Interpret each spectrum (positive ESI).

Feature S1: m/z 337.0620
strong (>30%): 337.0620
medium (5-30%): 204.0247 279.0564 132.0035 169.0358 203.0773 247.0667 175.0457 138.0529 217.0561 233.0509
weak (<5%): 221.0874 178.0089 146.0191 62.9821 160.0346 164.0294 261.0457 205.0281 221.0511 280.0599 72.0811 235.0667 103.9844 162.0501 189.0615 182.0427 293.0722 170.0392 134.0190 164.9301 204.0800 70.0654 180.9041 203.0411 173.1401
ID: The ion at 169.0358 would be the monomer if this is a proton-bound dimer. Candidate ion formulas, none certain: C16H14N2NaO3S+, score 0.09. Fragments with one fitting formula: 72.0811 C4H10N+. Eluted at 0.3 min.

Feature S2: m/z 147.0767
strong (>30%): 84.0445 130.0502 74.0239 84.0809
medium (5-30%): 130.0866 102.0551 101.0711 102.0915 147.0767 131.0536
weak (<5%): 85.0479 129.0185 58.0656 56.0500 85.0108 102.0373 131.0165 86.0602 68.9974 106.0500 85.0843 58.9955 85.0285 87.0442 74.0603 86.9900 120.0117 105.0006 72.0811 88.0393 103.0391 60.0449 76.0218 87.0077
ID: [M+H]+ of C5H10N2O3, probably Glutamine, NC(=O)CCC(N)C(=O)O. Class: Carboxylic acids and derivatives. Eluted at 0.3 min.
Peaks: 147.0767 precursor | 130.0502 C5H8NO3+ loss of NH3 | 102.0551 C4H8NO2+ loss of CH3NO | 101.0711 C4H9N2O+ loss of CH2O2 | 84.0445 C4H6NO+ loss of CH5NO2 | 74.0239 C2H4NO2+ loss of C3H7NO
Structure candidates for C5H10N2O3 [M+H]+, most likely first: Glutamine, NC(=O)CCC(N)C(=O)O: 88% | none of these: 12%

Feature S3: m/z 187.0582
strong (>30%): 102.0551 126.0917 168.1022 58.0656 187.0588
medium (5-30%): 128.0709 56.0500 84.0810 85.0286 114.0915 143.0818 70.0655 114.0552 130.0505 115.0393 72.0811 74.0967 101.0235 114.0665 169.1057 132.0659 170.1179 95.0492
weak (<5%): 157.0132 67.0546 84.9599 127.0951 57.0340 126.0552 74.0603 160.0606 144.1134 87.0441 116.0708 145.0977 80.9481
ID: Fragments with one fitting formula: 130.0505 C5H8NO3+, 115.0393 C5H7O3+, 114.0665 C4H8N3O+, 114.0552 C5H8NO2+, 56.0500 C3H6N+. Eluted at 0.3 min.

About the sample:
Source: Homo sapiens
Acquired on: Q Exactive
Study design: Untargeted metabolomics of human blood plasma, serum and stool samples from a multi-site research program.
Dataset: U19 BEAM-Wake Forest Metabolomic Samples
